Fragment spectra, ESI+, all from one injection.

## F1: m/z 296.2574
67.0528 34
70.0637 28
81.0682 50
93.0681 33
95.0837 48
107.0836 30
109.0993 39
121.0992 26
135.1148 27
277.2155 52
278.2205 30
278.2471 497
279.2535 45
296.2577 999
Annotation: The ion is C18H34NO2+. This scan alone may not settle the call. (p = 0.97). RT = 5.4 min.
Peak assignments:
  296.2577 precursor
  278.2471 C18H32NO+ loss of H2O

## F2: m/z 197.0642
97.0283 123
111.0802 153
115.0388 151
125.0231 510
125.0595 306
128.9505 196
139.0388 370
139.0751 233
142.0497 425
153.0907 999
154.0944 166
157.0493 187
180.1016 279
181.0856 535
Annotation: Fragments with one fitting formula: 125.0595 C7H9O2+, 111.0802 C7H11O+, 97.0283 C5H5O2+. RT = 1.1 min

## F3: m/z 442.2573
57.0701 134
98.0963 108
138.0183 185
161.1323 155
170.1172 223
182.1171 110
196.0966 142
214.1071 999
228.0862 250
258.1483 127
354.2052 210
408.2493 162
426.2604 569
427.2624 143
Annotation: Tentative composition C26H36NO5+. Another ion of the same compound would help confirm this. (p = 0.53). RT = 10.2 min.
Peak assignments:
  354.2052 C22H28NO3+ loss of C4H8O2
  258.1483 C16H20NO2+
  228.0862 C10H14NO5+
  214.1071 C10H16NO4+
  196.0966 C10H14NO3+
  182.1171 C10H16NO2+
  170.1172 C9H16NO2+
  161.1323 C12H17+
  138.0183 C6H4NO3+
  98.0963 C6H12N+
  57.0701 C4H9+

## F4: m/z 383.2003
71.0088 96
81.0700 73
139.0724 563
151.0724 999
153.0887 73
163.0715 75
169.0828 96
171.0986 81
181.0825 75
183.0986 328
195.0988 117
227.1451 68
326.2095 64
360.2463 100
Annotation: Fragments with one fitting formula: 81.0700 C6H9+. RT = 1.3 min

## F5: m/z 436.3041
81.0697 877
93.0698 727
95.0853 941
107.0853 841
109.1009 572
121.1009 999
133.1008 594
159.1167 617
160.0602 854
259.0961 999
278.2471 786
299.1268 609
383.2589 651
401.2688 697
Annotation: The ion is C25H42NO5+. (p = 0.99). RT = 4.8 min.
Peak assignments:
  401.2688 C25H37O4+ loss of H2O + NH3
  278.2471 C18H32NO+
  160.0602 C6H10NO4+
  159.1167 C12H15+
  133.1008 C10H13+
  109.1009 C8H13+
  107.0853 C8H11+
  95.0853 C7H11+
  93.0698 C7H9+
  81.0697 C6H9+

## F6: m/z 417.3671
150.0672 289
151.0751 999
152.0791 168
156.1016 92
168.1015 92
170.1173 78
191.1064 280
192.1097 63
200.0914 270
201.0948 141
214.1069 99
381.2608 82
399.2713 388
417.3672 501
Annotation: Fragments with one fitting formula: 170.1173 C9H16NO2+, 156.1016 C8H14NO2+. RT = 10.4 min

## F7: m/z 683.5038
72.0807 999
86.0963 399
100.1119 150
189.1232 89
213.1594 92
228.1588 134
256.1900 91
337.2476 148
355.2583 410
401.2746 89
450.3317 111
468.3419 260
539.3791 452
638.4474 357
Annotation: Mass differences fit C2H7N to 638.4474. Fragments with one fitting formula: 100.1119 C6H14N+, 86.0963 C5H12N+, 72.0807 C4H10N+. Possible markers: 86.0963 (leucine or isoleucine immonium). RT = 7.0 min

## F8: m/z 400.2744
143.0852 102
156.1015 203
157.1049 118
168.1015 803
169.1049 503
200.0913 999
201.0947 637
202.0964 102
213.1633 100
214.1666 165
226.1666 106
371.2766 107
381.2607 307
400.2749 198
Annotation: Fragments with one fitting formula: 156.1015 C8H14NO2+, 143.0852 C11H11+. RT = 7.9 min

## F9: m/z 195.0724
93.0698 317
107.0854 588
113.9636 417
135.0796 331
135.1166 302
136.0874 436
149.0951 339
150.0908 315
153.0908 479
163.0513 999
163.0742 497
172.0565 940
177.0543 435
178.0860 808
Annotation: Fragments with one fitting formula: 150.0908 C9H12NO+. RT = 3.6 min

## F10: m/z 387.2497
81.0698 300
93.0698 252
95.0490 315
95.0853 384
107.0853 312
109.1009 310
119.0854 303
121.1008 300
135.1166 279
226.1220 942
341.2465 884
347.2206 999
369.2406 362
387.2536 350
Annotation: Fragments with one fitting formula: 135.1166 C10H15+, 119.0854 C9H11+, 109.1009 C8H13+, 107.0853 C8H11+, 95.0853 C7H11+, 95.0490 C6H7O+, 93.0698 C7H9+, 81.0698 C6H9+. RT = 5.1 min

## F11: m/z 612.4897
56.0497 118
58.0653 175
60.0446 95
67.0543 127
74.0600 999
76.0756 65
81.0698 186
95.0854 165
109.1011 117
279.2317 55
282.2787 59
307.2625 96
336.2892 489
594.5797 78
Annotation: Fragments with one fitting formula: 109.1011 C8H13+, 95.0854 C7H11+, 81.0698 C6H9+, 76.0756 C3H10NO+, 74.0600 C3H8NO+, 67.0543 C5H7+, 60.0446 C2H6NO+, 58.0653 C3H8N+, 56.0497 C3H6N+. RT = 9.5 min

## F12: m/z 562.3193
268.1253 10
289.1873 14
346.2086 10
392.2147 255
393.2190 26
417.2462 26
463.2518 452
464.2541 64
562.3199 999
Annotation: Likely formula C26H45N5O7 ([M+Na]+, ion C26H45N5NaO7+). Likely class: Carboxylic acids and derivatives. (p = 0.71). RT = 5.2 min.
Peak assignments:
  562.3199 precursor
  463.2518 C21H36N4NaO6+ loss of C5H9NO
  417.2462 C20H34N4NaO4+

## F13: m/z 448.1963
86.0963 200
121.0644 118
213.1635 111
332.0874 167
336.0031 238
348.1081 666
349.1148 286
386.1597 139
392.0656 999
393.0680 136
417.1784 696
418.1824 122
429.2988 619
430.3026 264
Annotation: Fragments with one fitting formula: 121.0644 C8H9O+, 86.0963 C5H12N+. Possible markers: 86.0963 (leucine or isoleucine immonium). RT = 4.3 min

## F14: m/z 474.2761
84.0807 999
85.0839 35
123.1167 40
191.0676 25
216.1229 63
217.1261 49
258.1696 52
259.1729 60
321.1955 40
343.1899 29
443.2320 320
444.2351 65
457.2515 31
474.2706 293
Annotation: Tentative composition C29H36N3O3+. (p = 0.51). RT = 4.5 min.
Peak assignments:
  474.2706 precursor
  443.2320 C28H31N2O3+ loss of CH5N
  321.1955 C21H25N2O+
  123.1167 C9H15+
  84.0807 C5H10N+

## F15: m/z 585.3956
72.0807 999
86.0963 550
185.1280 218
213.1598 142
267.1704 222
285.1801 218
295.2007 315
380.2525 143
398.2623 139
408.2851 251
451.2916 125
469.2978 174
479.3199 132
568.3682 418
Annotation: Tentatively CCCCC1CC(=O)NCC(=O)NC(C(C)C)C(=O)NC(CC(C)C)C(=O)NC(C)C(=O)NC(C(C)C)C(=O)O1 or a related isomer (C28H49N5O7, [M+NH4]+). (p = 0.51). RT = 5.4 min.
Peak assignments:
  568.3682 C28H50N5O7+ loss of NH3
  451.2916 C23H39N4O5+
  408.2851 C22H38N3O4+
  398.2623 C18H34N6O4+•
  295.2007 C16H27N2O3+
  285.1801 C14H25N2O4+
  267.1704 C14H23N2O3+
  213.1598 C11H21N2O2+
  185.1280 C9H17N2O2+
  86.0963 C5H12N+
  72.0807 C4H10N+

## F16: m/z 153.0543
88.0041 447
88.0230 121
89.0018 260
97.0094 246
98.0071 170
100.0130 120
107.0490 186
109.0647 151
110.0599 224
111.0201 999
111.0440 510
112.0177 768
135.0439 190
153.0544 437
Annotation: Tentative composition C8H9O3+. May be an in-source fragment. Much of the strong signal is not assigned to this ion. RT = 7.1 min

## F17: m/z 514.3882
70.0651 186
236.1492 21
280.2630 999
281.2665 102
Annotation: Candidate ion formulas, none certain: C32H52NO4+ (score 0.81, explains 76%). If C32H52NO4+: main product ions: 280.2630 C18H34NO+, 70.0651 C4H8N+. RT = 5.7 min

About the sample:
Source: Alternaria
Acquired on: Q Exactive
Sample metadata: time: 3 weeks; method: C18 reverse phase, positive ESI, Q Exactive; material: fungal culture extract; extract: ethyl acetate
Title: Chemical and Genetic Fungal Diversity
MassIVE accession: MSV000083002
